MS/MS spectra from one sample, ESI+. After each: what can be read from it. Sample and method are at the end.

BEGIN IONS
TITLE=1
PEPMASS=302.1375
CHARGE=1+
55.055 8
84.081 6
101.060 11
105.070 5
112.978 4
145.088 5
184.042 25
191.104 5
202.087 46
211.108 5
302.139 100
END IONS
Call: Best ion formula, uncertain: C17H20NO4+. This scan alone may not settle the call. Retention 0.9 min.
Peak assignments: 55.055 = C4H7+; 84.081 = C5H10N+; 101.060 = C5H9O2+; 105.070 = C8H9+; 145.088 = C10H11N+•; 202.087 = C12H12NO2+; 302.139 = precursor

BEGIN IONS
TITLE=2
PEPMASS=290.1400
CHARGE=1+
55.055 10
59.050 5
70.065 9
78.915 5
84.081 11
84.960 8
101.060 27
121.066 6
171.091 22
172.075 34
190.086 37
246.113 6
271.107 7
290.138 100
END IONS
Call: Best ion formula, uncertain: C16H20NO4+. This scan alone may not settle the call. Retention 0.8 min.
Peak assignments: 55.055 = C4H7+; 59.050 = C3H7O+; 70.065 = C4H8N+; 84.081 = C5H10N+; 101.060 = C5H9O2+; 121.066 = C8H9O+; 172.075 = C11H10NO+; 190.086 = C11H12NO2+; 246.113 = C14H16NO3+; 290.138 = precursor

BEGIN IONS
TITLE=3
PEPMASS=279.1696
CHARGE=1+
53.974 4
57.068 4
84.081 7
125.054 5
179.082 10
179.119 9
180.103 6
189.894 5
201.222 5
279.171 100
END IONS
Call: Best ion formula, uncertain: C15H23N2O3+. Retention 0.9 min.
Possible structures for C15H22N2O3 [M+H]+ (probability): tert-butyl 4-(4-hydroxyphenyl)piperazine-1-carboxylate, CC(C)(C)OC(=O)N1CCN(c2ccc(O)cc2)CC1, p=17%; tert-butyl 4-(3-hydroxyphenyl)piperazine-1-carboxylate, CC(C)(C)OC(=O)N1CCN(c2cccc(O)c2)CC1, p=4%; something else, p=79%
Peak assignments: 84.081 = C5H10N+; 179.082 = C9H11N2O2+; 179.119 = C10H15N2O+; 180.103 = C10H14NO2+; 279.171 = precursor

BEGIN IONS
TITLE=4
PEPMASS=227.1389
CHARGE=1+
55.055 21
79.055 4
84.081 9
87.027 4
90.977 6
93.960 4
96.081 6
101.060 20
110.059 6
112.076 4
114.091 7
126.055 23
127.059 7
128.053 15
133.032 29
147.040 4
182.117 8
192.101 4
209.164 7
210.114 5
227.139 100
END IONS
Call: Best ion formula, uncertain: C11H19N2O3+. This ion alone may not settle the call. Retention 0.9 min.
Peak assignments: 55.055 = C4H7+; 84.081 = C5H10N+; 96.081 = C6H10N+; 101.060 = C5H9O2+; 110.059 = C6H8NO+; 112.076 = C6H10NO+; 114.091 = C6H12NO+; 126.055 = C6H8NO2+; 182.117 = C10H16NO2+; 192.101 = C11H14NO2+; 210.114 = C11H16NO3+; 227.139 = precursor

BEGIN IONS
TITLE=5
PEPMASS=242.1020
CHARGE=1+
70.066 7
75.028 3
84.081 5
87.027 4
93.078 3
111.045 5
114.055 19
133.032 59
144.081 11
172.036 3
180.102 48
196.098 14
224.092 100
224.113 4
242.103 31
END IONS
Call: Likely formula C11H15NO5 ([M+H]+, ion C11H16NO5+). Likely class: Carboxylic acids and derivatives. Retention 0.9 min.
Possible structures for C11H15NO5 [M+H]+ (probability): O=C(O)CC=CCC(=O)N1CCCC1C(=O)O (in silico), p=18%; something else, p=82%
Peak assignments: 70.066 = C4H8N+; 84.081 = C5H10N+; 111.045 = C6H7O2+; 114.055 = C5H8NO2+; 144.081 = C10H10N+; 180.102 = C10H14NO2+; 196.098 = C10H14NO3+; 224.092 = C11H14NO4+; 242.103 = precursor

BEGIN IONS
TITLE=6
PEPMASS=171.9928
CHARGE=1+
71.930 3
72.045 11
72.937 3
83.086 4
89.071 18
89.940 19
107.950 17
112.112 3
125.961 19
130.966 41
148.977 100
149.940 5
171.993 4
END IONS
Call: Likely inorganic or metal-containing ion. Retention 0.7 min.

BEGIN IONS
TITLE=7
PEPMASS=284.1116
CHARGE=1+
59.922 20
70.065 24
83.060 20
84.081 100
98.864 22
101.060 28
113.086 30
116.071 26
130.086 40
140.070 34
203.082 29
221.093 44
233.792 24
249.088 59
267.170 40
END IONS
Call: Low-mass fragments fit 130.086 C6H12NO2+, 116.071 C5H10NO2+, 84.081 C5H10N+, 83.060 C4H7N2+, 70.065 C4H8N+. Retention 0.7 min.

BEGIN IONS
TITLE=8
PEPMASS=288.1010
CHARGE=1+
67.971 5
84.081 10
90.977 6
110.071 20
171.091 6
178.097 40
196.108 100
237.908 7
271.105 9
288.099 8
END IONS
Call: Low-mass fragments fit 171.091 C11H11N2+, 84.081 C5H10N+. Tentative formulas, best first: C11H18N3O4S+ (71% of fragment height). Retention 0.8 min.

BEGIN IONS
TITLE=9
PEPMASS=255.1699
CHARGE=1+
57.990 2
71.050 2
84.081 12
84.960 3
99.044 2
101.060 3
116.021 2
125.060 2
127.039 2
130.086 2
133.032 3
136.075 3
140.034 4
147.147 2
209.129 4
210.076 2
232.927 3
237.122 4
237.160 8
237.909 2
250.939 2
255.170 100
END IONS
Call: Best ion formula, uncertain: C13H23N2O3+. Retention 0.7 min.
Peak assignments: 71.050 = C4H7O+; 84.081 = C5H10N+; 99.044 = C5H7O2+; 101.060 = C5H9O2+; 125.060 = C7H9O2+; 127.039 = C6H7O3+; 130.086 = C6H12NO2+; 136.075 = C8H10NO+; 140.034 = C6H6NO3+; 209.129 = C11H17N2O2+; 237.160 = C13H21N2O2+; 255.170 = precursor

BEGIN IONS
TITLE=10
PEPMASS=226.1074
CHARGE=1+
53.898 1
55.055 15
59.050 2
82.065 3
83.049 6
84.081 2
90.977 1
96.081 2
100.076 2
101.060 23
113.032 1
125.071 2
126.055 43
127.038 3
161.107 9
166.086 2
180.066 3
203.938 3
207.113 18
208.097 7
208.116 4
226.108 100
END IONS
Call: Likely formula C11H15NO4 ([M+H]+, ion C11H16NO4+). Retention 0.9 min.
Possible structures for C11H15NO4 [M+H]+ (probability): 5-(3-hydroxy-2-methyl-4-oxo-1-pyridinyl)pentanoic acid, Cc1c(O)c(=O)ccn1CCCCC(=O)O, p=17%; something else, p=83%
Peak assignments: 55.055 = C4H7+; 82.065 = C5H8N+; 83.049 = C5H7O+; 84.081 = C5H10N+; 96.081 = C6H10N+; 100.076 = C5H10NO+; 101.060 = C5H9O2+; 126.055 = C6H8NO2+; 127.038 = C6H7O3+; 166.086 = C9H12NO2+; 180.066 = C9H10NO3+; 208.097 = C11H14NO3+; 226.108 = precursor

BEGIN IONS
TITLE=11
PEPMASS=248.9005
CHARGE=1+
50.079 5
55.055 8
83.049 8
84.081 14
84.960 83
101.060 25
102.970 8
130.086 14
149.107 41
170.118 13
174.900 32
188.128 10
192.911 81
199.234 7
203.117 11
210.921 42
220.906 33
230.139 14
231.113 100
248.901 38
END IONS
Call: Mass differences fit CO to 220.906, C2H2O3 to 174.900. Retention 0.8 min.

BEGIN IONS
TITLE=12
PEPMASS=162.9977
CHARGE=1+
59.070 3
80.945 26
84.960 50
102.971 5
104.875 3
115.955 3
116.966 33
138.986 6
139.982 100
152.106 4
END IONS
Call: Likely inorganic or metal-containing ion. Retention 0.9 min.

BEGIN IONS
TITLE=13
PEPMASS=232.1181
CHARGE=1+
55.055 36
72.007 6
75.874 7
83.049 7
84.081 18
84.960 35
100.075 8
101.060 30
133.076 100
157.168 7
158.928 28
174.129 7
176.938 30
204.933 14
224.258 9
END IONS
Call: Low-mass fragments fit 133.076 C8H9N2+, 101.060 C5H9O2+, 84.081 C5H10N+, 72.007 C2H2NO2+, 55.055 C4H7+. Retention 0.7 min.

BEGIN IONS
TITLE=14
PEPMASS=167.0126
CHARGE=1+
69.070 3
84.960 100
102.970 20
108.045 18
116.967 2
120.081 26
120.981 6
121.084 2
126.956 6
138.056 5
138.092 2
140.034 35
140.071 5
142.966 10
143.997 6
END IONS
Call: Likely calcium adduct ion: CaC5H7N2O2+. Retention 0.7 min.

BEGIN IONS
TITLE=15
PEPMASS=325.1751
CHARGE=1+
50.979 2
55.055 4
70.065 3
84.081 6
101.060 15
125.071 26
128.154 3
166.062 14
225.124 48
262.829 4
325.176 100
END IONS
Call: Likely formula C16H24N2O5 ([M+H]+, ion C16H25N2O5+). This scan alone may not settle the call. Retention 1.0 min.
Peak assignments: 55.055 = C4H7+; 70.065 = C4H8N+; 84.081 = C5H10N+; 101.060 = C5H9O2+; 125.071 = C6H9N2O+; 166.062 = C9H10O3+•; 225.124 = C11H17N2O3+; 325.176 = precursor

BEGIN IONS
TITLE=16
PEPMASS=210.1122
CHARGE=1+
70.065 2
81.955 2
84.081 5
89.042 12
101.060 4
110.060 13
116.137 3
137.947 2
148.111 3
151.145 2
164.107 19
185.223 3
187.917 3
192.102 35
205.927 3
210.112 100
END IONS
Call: Likely formula C11H15NO3 ([M+H]+, ion C11H16NO3+). Retention 0.8 min.
Peak assignments: 70.065 = C4H8N+; 84.081 = C5H10N+; 101.060 = C5H9O2+; 110.060 = C6H8NO+; 148.111 = C10H14N+; 164.107 = C10H14NO+; 192.102 = C11H14NO2+; 210.112 = precursor

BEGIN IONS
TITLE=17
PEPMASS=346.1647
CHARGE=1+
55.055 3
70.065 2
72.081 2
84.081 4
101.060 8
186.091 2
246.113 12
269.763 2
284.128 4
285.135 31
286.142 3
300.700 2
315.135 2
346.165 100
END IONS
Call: Best ion formula, uncertain: C19H24NO5+. This scan alone may not settle the call. Retention 0.8 min.
Possible structures for C19H23NO5 [M+H]+ (probability): COc1cccc(OC)c1OCCNCC1COc2ccccc2O1, p=30%; something else, p=70%
Peak assignments: 55.055 = C4H7+; 70.065 = C4H8N+; 72.081 = C4H10N+; 84.081 = C5H10N+; 101.060 = C5H9O2+; 186.091 = C12H12NO+; 246.113 = C14H16NO3+; 284.128 = C17H18NO3+; 285.135 = C17H19NO3+•; 346.165 = precursor

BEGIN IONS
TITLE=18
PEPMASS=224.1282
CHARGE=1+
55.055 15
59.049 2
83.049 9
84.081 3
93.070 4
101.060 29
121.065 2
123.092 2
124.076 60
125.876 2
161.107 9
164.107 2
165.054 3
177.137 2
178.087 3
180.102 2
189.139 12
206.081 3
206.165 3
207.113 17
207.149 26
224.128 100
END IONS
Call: The ion is C12H18NO3+. This scan alone may not settle the call. Retention 0.9 min.
Peak assignments: 55.055 = C4H7+; 83.049 = C5H7O+; 84.081 = C5H10N+; 93.070 = C7H9+; 101.060 = C5H9O2+; 124.076 = C7H10NO+; 165.054 = C9H9O3+; 178.087 = C10H12NO2+; 224.128 = precursor

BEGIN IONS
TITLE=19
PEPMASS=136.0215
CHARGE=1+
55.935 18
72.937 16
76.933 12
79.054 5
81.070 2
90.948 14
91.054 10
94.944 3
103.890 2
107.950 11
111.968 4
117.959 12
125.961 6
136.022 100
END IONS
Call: Likely inorganic or metal-containing ion. Retention 0.8 min.

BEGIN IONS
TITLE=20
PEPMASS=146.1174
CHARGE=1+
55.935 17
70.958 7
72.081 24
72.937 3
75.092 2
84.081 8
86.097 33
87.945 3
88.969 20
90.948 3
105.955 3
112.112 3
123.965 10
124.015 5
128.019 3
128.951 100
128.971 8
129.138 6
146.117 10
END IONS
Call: The ion is C7H16NO2+. Some main peaks are unassigned, so the spectrum may be mixed. Retention 0.8 min.

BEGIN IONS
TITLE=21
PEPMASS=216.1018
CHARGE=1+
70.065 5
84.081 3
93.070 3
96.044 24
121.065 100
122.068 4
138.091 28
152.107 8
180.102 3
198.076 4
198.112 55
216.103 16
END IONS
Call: Best ion formula, uncertain: C13H14NO2+. Retention 0.7 min.
Peak assignments: 70.065 = C4H8N+; 96.044 = C5H6NO+; 121.065 = C8H9O+; 216.103 = precursor

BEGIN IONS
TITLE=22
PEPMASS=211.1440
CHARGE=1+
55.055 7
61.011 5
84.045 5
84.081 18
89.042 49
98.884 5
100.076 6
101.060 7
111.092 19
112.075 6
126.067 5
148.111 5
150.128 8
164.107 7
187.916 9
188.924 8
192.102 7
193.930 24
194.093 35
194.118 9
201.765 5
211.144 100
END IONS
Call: Best ion formula, uncertain: C11H19N2O2+. Retention 0.9 min.

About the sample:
Organism: Rattus norvegicus
MS platform: Q Exactive
Study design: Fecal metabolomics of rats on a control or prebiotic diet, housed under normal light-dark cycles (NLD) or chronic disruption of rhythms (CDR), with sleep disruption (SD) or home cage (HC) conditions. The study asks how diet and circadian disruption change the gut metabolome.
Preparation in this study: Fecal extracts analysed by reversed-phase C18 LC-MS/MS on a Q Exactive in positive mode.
Material: feces
Treatment: prebiotic diet
Dataset: ONR Primary - Rat - fecal
